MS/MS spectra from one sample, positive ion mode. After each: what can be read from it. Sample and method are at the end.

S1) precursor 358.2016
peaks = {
    191.107: (100.0, "C12H15O2+ (piece *C(C)(C)c1ccc(OCC2CO2)cc1)"),
    135.080: (20.5, "C9H11O+"),
    358.200: (13.6, "C21H28NO4+ precursor"),
    300.062: 11.8,
    161.096: (11.7, "C11H13O+"),
    105.106: 7.8,
    65.076: 7.3
}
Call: [M+NH4]+ of C21H24O4, probably Bisphenol A diglycidyl ether, CC(C)(c1ccc(OCC2CO2)cc1)c1ccc(OCC2CO2)cc1. Class: Benzene and substituted derivatives. tR 3.2 min.
Chance of each structure for C21H24O4 [M+NH4]+: Bisphenol A diglycidyl ether, CC(C)(c1ccc(OCC2CO2)cc1)c1ccc(OCC2CO2)cc1 (0.88); none of these (0.12)

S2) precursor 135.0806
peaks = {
    135.081: (100.0, "C9H11O+ precursor"),
    107.050: (84.0, "C7H7O+"),
    95.050: (27.2, "C6H7O+"),
    93.037: 16.7,
    83.941: 11.6,
    97.042: 11.6,
    113.000: 11.0,
    86.966: 9.8
}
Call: Ion formula C9H11O+; adduct and structure open. A better scan would help confirm this. tR 3.2 min.

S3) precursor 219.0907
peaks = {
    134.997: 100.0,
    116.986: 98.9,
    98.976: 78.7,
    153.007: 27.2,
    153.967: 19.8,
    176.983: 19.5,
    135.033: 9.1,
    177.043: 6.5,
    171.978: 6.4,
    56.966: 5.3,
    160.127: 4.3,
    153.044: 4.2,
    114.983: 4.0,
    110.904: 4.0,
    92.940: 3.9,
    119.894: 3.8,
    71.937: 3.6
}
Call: Reads as calcium adduct ion (CaC8H19O4+). tR 3.1 min.

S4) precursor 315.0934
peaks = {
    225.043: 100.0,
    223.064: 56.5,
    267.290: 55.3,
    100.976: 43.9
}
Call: Reads as siloxane background ion. A better scan would help confirm this. tR 3.2 min.

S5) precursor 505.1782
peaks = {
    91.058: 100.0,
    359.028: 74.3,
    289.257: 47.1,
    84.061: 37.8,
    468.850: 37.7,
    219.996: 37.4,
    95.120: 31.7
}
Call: Reads as siloxane background ion. A better scan would help confirm this. tR 3.2 min.

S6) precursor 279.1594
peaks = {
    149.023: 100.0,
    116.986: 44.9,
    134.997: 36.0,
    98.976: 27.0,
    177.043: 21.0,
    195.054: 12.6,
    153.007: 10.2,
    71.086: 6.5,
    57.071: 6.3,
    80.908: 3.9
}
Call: [M+H]+ of C16H22O4; best candidate, uncertain: MEHP, CCCCC(CC)COC(=O)c1ccccc1C(=O)O. Much of the strong signal is not assigned to this ion. tR 3.2 min.

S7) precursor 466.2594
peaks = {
    191.107: (100.0, "C12H15O2+"),
    91.055: (43.4, "C7H7+"),
    73.967: 38.3,
    80.036: 38.1
}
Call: Ion formula probably C28H36NO5+. tR 3.2 min.

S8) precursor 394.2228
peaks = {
    209.117: (100.0, "C12H17O3+"),
    135.081: (34.4, "C9H11O+"),
    299.146: 3.9,
    290.683: 3.8,
    263.207: 3.8,
    127.148: 3.4,
    122.009: 3.2,
    152.034: 3.2
}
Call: Likely Bisphenol A bis(2,3-dihydroxypropyl) ether, CC(C)(c1ccc(OCC(O)CO)cc1)c1ccc(OCC(O)CO)cc1 or a close isomer (C21H28O6, [M+NH4]+). Class: Benzene and substituted derivatives. tR 3.2 min.
Chance of each structure for C21H28O6 [M+NH4]+: Bisphenol A bis(2,3-dihydroxypropyl) ether, CC(C)(c1ccc(OCC(O)CO)cc1)c1ccc(OCC(O)CO)cc1 (0.48); none of these (0.52)

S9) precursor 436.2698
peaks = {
    209.117: (100.0, "C12H17O3+"),
    135.081: (42.9, "C9H11O+"),
    307.133: 10.0,
    232.152: 9.0,
    143.147: 8.0
}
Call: [M+NH4]+ of C24H34O6, probably CC(C)OCC(O)COc1ccc(C(C)(C)c2ccc(OCC(O)CO)cc2)cc1. Class: Benzene and substituted derivatives. A better scan would help confirm this. tR 3.2 min.
Chance of each structure for C24H34O6 [M+NH4]+: CC(C)OCC(O)COc1ccc(C(C)(C)c2ccc(OCC(O)CO)cc2)cc1 (0.73); none of these (0.27)

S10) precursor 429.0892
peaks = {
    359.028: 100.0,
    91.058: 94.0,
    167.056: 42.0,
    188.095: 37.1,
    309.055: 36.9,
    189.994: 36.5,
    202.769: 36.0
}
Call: Reads as siloxane background ion. A better scan would help confirm this. tR 3.2 min.

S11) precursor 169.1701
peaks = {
    169.170: (100.0, "C10H21N2+ precursor"),
    86.097: (29.4, "C5H12N+"),
    72.082: (15.2, "C4H10N+"),
    71.086: (8.4, "C5H11+"),
    133.099: 5.7,
    58.908: 5.6,
    51.992: 5.2
}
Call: Likely formula C10H20N2 ([M+H]+, ion C10H21N2+). tR 3.2 min.
Chance of each structure: 4-Piperidinopiperidine, C1CCN(C2CCNCC2)CC1 as [M+H]+ (0.10); 8-ethyl-8-aza-5-azoniaspiro[4.5]decane, CCN1CC[N+]2(CCCC2)CC1 as [M]+ (0.03); none of these (0.87)

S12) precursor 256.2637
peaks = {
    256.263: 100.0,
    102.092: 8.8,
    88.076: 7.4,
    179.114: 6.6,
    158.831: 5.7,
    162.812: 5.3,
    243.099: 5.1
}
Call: Ion formula C16H34NO+; adduct and structure open. tR 3.2 min.

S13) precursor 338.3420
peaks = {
    299.061: 100.0,
    338.342: (59.9, "C22H44NO+ precursor"),
    97.102: (50.5, "C7H13+"),
    83.086: (37.9, "C6H11+"),
    95.086: (34.3, "C7H11+"),
    57.071: (26.7, "C4H9+"),
    69.071: (24.8, "C5H9+"),
    121.101: (22.9, "C9H13+"),
    71.086: (20.1, "C5H11+"),
    250.864: 19.3,
    135.060: 18.9,
    111.117: (18.7, "C8H15+"),
    55.952: 17.1,
    224.982: 15.6
}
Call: Ion formula C22H44NO+; adduct and structure open. Class: Fatty Acyls. tR 3.2 min.

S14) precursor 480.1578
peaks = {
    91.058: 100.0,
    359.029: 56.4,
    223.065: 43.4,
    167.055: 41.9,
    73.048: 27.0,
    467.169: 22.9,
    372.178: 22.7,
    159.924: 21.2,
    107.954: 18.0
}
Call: Reads as siloxane background ion. tR 3.2 min.

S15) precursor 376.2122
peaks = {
    191.107: (100.0, "C12H15O2+ (piece *C(C)(C)c1ccc(OCC2CO2)cc1)"),
    135.081: (79.0, "C9H11O+"),
    209.117: (62.9, "C12H17O3+ (piece *C(C)(C)c1ccc(OCC(O)CO)cc1)"),
    161.096: (19.2, "C11H13O+"),
    229.112: (11.3, "C14H15NO2+•"),
    97.946: 10.6
}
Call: [M+NH4]+ of C21H26O5, probably Bisphenol A (2,3-dihydroxypropyl) glycidyl ether, CC(C)(c1ccc(OCC(O)CO)cc1)c1ccc(OCC2CO2)cc1. Class: Benzene and substituted derivatives. tR 3.2 min.
Chance of each structure for C21H26O5 [M+NH4]+: Bisphenol A (2,3-dihydroxypropyl) glycidyl ether, CC(C)(c1ccc(OCC(O)CO)cc1)c1ccc(OCC2CO2)cc1 (0.88); none of these (0.12)

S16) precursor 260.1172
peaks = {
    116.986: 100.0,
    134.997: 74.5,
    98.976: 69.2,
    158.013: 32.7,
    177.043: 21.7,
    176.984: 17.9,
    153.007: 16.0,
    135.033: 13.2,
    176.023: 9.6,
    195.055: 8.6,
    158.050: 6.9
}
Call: Reads as calcium adduct ion (CaC10H22NO4+). tR 3.2 min.

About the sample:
Species: Homo sapiens
Acquired on: Thermo Scientific Q Exactive Orbitrap
Study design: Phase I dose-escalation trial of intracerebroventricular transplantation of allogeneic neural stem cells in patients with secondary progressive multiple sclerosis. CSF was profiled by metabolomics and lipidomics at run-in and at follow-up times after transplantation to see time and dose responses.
Material: cerebrospinal fluid
Treatment: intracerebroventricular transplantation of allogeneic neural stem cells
Method: lipidomics positive mode
Clinical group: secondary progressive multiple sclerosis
Time: run-in start (before transplantation)
Dataset: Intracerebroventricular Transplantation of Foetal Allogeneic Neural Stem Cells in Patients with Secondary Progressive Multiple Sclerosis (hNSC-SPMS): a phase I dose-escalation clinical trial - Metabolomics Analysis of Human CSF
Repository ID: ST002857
